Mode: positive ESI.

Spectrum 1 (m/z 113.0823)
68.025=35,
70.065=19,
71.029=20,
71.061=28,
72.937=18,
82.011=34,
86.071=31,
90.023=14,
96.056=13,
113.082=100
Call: Mass differences fit NH3 to 96.056, HCN to 86.071, C2H7N to 68.025. Likely formula C4H8N4 ([M+H]+, ion C4H9N4+). Eluted at 0.3 min.

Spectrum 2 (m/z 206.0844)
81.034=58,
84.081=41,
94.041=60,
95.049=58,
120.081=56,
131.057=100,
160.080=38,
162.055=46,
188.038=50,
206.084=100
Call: Mass differences fit CH2O2 to 160.080. Peaks explained: 120.081 C8H10N+, 95.049 C6H7O+, 84.081 C5H10N+, 81.034 C5H5O+. Tentative composition C8H16NO3S+. (p = 0.53). Eluted at 0.5 min.

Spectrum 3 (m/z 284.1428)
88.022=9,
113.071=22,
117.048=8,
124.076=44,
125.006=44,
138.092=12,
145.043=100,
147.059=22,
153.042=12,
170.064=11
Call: Likely formula C13H21N3O2S ([M+H]+, ion C13H22N3O2S+). (p = 0.77). Eluted at 0.4 min.

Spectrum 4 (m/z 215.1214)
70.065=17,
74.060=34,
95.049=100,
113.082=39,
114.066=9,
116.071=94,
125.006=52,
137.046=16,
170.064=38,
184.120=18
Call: Mass differences fit C2H7N to 170.064. Peaks explained: 170.064 C8H12NOS+, 95.049 C6H7O+. Likely formula C10H18N2OS ([M+H]+, ion C10H19N2OS+). Eluted at 0.3 min.

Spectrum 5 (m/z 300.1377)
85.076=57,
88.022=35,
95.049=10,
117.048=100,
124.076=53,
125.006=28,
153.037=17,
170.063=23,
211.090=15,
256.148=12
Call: Mass differences fit CO2 to 256.148. Likely formula C13H21N3O3S ([M+H]+, ion C13H22N3O3S+). (p = 0.86). Eluted at 0.4 min.

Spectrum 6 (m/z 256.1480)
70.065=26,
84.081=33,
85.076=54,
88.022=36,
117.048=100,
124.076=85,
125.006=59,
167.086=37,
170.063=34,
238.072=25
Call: Likely formula C12H21N3OS ([M+H]+, ion C12H22N3OS+). A better scan would help confirm this. (p = 0.83). Eluted at 0.5 min.

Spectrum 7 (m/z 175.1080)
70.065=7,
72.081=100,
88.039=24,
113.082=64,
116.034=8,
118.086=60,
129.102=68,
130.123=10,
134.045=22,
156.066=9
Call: Mass differences fit CH2O2 to 129.102. Tentatively Gly-Val, CC(C)C(NC(=O)CN)C(=O)O or a related isomer (C7H14N2O3, [M+H]+). Likely class: Carboxylic acids and derivatives. (p = 0.50). Eluted at 0.4 min.
Structure candidates for C7H14N2O3 [M+H]+, most likely first: Gly-Val, CC(C)C(NC(=O)CN)C(=O)O, p=33%; not listed, p=67%

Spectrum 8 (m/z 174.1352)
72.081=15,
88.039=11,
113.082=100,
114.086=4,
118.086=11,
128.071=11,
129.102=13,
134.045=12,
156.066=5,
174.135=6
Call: Fragments with one fitting formula: 129.102 C6H13N2O+, 118.086 C5H12NO2+, 113.082 C4H9N4+. No confident formula. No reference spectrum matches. Eluted at 0.4 min.
